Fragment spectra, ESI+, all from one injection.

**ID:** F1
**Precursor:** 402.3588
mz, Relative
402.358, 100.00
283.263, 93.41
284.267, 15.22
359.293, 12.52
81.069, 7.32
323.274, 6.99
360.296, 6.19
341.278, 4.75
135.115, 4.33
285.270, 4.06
Tentatively 2-hexadecanoyloxyethyl-bis(2-hydroxyethyl)-methylazanium, CCCCCCCCCCCCCCCC(=O)OCC[N+](C)(CCO)CCO or a related isomer (C23H48NO4, [M]+). A better scan would help confirm this. Retention 313 s.
Annotated peaks: 402.358 C23H48NO4+ (precursor); 283.263 C18H35O2+; 81.069 C6H9+
Chance of each structure: 0.64 2-hexadecanoyloxyethyl-bis(2-hydroxyethyl)-methylazanium, CCCCCCCCCCCCCCCC(=O)OCC[N+](C)(CCO)CCO as [M]+; 0.03 2-[2-[2-(methylamino)ethoxy]ethoxy]ethyl hexadecanoate, CCCCCCCCCCCCCCCC(=O)OCCOCCOCCNC as [M+H]+; 0.33 not listed

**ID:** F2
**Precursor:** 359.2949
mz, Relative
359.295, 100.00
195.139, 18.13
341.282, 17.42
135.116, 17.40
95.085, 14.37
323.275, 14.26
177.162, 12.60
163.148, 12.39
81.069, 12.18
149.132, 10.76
[M+H-H2O]+ of C24H40O3; best candidate, uncertain: Lithocholic acid, CC(CCC(=O)O)C1CCC2C3CCC4CC(O)CCC4(C)C3CCC12C. Likely class: Steroids and steroid derivatives. Retention 315 s.
Annotated peaks: 359.295 C24H39O2+ (precursor); 341.282 C24H37O+; 177.162 C13H21+; 163.148 C12H19+; 149.132 C11H17+; 135.116 C10H15+; 95.085 C7H11+; 81.069 C6H9+
Chance of each structure for C24H40O3 [M+H-H2O]+: 0.52 Lithocholic acid, CC(CCC(=O)O)C1CCC2C3CCC4CC(O)CCC4(C)C3CCC12C; 0.04 CC(CCC(=O)O)C1CCC2C3CCC4(O)CCCCC4(C)C3CCC12C; 0.04 CC(CCC(=O)O)C1CCC2C3CCC4CCCC(O)C4(C)C3CCC12C; 0.40 not listed

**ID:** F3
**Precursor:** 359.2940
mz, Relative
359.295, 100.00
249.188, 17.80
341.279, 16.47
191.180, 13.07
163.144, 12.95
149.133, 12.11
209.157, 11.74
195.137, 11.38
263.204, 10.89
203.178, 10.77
Composition C24H39O2+; not identified further. Retention 308 s.

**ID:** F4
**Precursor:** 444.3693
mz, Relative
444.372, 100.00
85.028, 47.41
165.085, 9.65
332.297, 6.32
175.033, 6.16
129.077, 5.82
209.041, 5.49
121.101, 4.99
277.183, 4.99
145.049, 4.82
By mass alone: 121.101 C9H13+, 85.028 C4H5O2+. Formula candidates: C25H50NO5+ 0.27. Retention 309 s.

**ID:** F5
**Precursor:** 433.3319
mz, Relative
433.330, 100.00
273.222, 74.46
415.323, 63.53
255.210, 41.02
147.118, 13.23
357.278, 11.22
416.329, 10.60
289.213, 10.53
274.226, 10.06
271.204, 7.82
Composition C27H45O4+; not identified further. A better scan would help confirm this. Retention 321 s.
Annotated peaks: 433.330 C27H45O4+ (precursor); 357.278 C24H37O2+; 273.222 C19H29O+; 271.204 C19H27O+; 255.210 C19H27+
Chance of each structure for C27H44O4 [M+H]+: 0.20 CC1COC(C2(O)OC3CC4C5CCC6CC(O)CCC6(C)C5CCC4(C)C3C2C)C1; 0.09 CC1COC2(OC3CC4C5CCC6CC(O)CCC6(C)C5CCC4(C)C3C2C)C1CO; 0.04 Barbourgenin, CC1C2C(CC3C4CCC5CC(O)CCC5(C)C4CCC32C)OC12CCC(CO)CO2; 0.03 CC1COC2(OC3CC4C5CCC6CC(O)CCC6(C)C5CCC4(C)C3C2C)C(O)C1; 0.64 not listed

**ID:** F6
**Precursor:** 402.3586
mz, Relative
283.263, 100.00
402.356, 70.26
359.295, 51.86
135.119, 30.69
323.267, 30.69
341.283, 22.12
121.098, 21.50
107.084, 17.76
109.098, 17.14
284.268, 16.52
Composition C23H48NO4+; not identified further. A better scan would help confirm this. Some main peaks are unassigned, so the spectrum may be mixed. Retention 314 s.

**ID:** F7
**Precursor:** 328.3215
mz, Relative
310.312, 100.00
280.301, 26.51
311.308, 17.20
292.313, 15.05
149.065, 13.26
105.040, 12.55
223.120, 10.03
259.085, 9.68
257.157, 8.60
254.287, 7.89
Composition C20H42NO2+; not identified further. Retention 308 s.

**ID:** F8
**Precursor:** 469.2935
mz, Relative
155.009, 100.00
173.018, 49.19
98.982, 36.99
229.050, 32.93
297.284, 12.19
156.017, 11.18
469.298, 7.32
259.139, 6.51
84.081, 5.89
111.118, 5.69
Tentative composition C22H46O8P+. A better scan would help confirm this. Retention 305 s.

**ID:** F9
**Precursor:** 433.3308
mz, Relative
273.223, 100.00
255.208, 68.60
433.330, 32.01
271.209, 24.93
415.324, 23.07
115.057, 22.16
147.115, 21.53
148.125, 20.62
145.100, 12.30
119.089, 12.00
Composition C27H45O4+; not identified further. Retention 320 s.

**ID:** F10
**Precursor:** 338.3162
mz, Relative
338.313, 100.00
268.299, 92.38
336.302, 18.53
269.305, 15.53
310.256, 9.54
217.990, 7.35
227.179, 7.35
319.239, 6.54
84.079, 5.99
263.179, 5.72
Formula candidates: C20H40N3O+ 0.31. Retention 336 s.

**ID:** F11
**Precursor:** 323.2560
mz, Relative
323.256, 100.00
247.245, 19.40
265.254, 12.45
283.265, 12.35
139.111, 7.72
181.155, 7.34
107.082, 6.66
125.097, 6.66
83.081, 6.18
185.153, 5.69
Tentative composition C20H35O3+. A better scan would help confirm this. Retention 330 s.

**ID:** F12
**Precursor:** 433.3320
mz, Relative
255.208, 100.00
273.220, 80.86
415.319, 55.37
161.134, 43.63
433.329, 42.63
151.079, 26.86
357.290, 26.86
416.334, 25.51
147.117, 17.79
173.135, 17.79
Tentative composition C27H45O4+. A better scan would help confirm this. Retention 322 s.

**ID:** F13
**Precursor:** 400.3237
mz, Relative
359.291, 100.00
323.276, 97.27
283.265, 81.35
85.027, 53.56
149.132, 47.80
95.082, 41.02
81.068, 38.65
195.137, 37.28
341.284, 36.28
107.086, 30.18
By mass alone: 149.132 C11H17+, 107.086 C8H11+. Retention 316 s.

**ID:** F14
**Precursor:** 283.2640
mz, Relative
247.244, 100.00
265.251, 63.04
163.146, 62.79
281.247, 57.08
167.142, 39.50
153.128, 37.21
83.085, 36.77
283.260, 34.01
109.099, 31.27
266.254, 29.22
Composition C18H35O2+; not identified further. A better scan would help confirm this. Retention 327 s.

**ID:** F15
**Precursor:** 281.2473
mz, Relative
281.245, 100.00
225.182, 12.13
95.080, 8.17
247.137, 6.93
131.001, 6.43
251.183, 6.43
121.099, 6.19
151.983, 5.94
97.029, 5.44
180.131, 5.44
Tentative composition C18H33O2+. Retention 319 s.

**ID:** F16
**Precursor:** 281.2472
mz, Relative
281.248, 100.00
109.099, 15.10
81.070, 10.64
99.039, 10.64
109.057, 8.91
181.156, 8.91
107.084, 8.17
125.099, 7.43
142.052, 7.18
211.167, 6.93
C18H33O2+; most likely C18H32O2 as [M+H]+. No structure assigned. Retention 320 s.

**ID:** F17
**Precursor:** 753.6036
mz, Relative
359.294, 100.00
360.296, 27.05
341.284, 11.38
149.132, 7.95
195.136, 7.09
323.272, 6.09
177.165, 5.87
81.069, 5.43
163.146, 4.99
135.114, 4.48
Composition C48H81O6+; not identified further. A better scan would help confirm this. Retention 316 s.
Annotated peaks: 359.294 C24H39O2+; 341.284 C24H37O+; 323.272 C24H35+; 149.132 C11H17+; 81.069 C6H9+

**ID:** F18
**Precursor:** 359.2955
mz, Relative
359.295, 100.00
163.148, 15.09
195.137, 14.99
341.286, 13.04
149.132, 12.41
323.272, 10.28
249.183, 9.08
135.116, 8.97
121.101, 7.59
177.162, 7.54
[M+H-H2O]+ of C24H40O3; best candidate, uncertain: Lithocholic acid, CC(CCC(=O)O)C1CCC2C3CCC4CC(O)CCC4(C)C3CCC12C. Likely class: Steroids and steroid derivatives. Retention 313 s.
Annotated peaks: 359.295 C24H39O2+ (precursor); 323.272 C24H35+; 249.183 C16H25O2+; 195.137 C12H19O2+; 163.148 C12H19+; 149.132 C11H17+; 135.116 C10H15+; 121.101 C9H13+
Chance of each structure for C24H40O3 [M+H-H2O]+: 0.52 Lithocholic acid, CC(CCC(=O)O)C1CCC2C3CCC4CC(O)CCC4(C)C3CCC12C; 0.04 CC(CCC(=O)O)C1CCC2C3CCC4(O)CCCCC4(C)C3CCC12C; 0.04 CC(CCC(=O)O)C1CCC2C3CCC4CCCC(O)C4(C)C3CCC12C; 0.40 not listed

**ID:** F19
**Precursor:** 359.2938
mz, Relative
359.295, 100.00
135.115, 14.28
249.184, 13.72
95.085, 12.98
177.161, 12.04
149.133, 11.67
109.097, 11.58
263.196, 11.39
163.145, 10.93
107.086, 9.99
Composition C24H39O2+; not identified further. A better scan would help confirm this. Retention 307 s.

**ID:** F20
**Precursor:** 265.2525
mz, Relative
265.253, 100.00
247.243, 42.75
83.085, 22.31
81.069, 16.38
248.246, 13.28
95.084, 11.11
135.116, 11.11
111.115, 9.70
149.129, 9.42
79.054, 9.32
Composition C18H33O+; not identified further. Retention 330 s.
Annotated peaks: 265.253 C18H33O+ (precursor); 135.116 C10H15+; 111.115 C8H15+; 95.084 C7H11+; 83.085 C6H11+; 81.069 C6H9+; 79.054 C6H7+

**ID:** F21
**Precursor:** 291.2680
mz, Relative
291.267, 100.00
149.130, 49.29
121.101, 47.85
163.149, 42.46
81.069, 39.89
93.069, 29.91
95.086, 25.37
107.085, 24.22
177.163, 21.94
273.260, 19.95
C20H35O+; most likely C20H34O as [M+H]+. No structure assigned. Retention 310 s.

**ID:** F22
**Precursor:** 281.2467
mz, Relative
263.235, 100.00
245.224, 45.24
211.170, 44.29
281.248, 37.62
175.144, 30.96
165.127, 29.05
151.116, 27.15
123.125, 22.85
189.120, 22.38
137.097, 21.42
Composition C18H33O2+; not identified further. Some main peaks are unassigned, so the spectrum may be mixed. Retention 299 s.

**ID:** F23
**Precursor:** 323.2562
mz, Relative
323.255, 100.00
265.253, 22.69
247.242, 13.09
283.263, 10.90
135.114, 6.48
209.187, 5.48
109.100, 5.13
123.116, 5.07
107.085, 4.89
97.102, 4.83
Tentative composition C18H36NaO3+. Retention 329 s.
Annotated peaks: 323.255 C18H36NaO3+ (precursor); 283.263 C18H35O2+; 265.253 C18H33O+; 247.242 C18H31+; 209.187 C12H26NaO+; 123.116 C9H15+; 109.100 C8H13+; 107.085 C8H11+

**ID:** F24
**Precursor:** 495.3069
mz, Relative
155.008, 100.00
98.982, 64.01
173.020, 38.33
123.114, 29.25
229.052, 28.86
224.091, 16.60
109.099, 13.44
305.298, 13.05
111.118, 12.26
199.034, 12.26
Tentative composition C24H48O8P+. A better scan would help confirm this. Some main peaks are unassigned, so the spectrum may be mixed. Retention 316 s.

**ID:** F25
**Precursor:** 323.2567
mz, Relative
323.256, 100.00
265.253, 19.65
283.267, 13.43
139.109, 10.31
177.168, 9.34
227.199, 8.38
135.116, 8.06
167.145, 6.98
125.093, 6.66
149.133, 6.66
Tentative composition C20H35O3+. Retention 328 s.

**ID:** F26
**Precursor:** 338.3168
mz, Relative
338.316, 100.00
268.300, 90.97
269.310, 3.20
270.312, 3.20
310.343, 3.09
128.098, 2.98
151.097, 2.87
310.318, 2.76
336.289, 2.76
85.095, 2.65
Formula candidates: C20H40N3O+ 0.12. Retention 333 s.

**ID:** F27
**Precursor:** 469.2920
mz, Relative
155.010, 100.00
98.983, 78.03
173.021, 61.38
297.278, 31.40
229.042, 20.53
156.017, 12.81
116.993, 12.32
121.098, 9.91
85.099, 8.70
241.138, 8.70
Tentatively the lipid LPG O-16:1 (C22H45O8P, [M+H]+). Retention 306 s.
Annotated peaks: 297.278 C19H37O2+; 173.021 C3H10O6P+; 155.010 C3H8O5P+; 98.983 H4O4P+

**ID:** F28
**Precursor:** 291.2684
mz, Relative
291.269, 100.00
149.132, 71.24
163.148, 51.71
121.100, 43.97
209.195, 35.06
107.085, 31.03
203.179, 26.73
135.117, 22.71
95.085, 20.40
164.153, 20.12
C20H35O+; most likely C20H34O as [M+H]+. No structure assigned. Retention 309 s.
Annotated peaks: 291.269 C20H35O+ (precursor); 203.179 C15H23+; 163.148 C12H19+; 149.132 C11H17+; 135.117 C10H15+; 121.100 C9H13+; 107.085 C8H11+; 95.085 C7H11+

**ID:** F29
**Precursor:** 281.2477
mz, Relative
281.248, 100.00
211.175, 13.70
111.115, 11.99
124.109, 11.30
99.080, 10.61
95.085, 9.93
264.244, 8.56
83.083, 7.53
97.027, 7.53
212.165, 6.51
Tentative composition C18H33O2+. Retention 319 s.

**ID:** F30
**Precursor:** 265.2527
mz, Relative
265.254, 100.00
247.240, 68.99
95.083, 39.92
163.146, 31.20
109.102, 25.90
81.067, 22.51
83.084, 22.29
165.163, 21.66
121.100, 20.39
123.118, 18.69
Losses from the precursor: H2O to 247.240. By mass alone: 165.163 C12H21+, 121.100 C9H13+. Retention 328 s.

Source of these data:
Sample origin: Homo sapiens
Acquired on: maXis
Sample: material: feces; method: reverse phase C18, ESI positive, maXis II; clinical group: liver cirrhosis; extract: methanol-water (1:1)
Data set: twin study
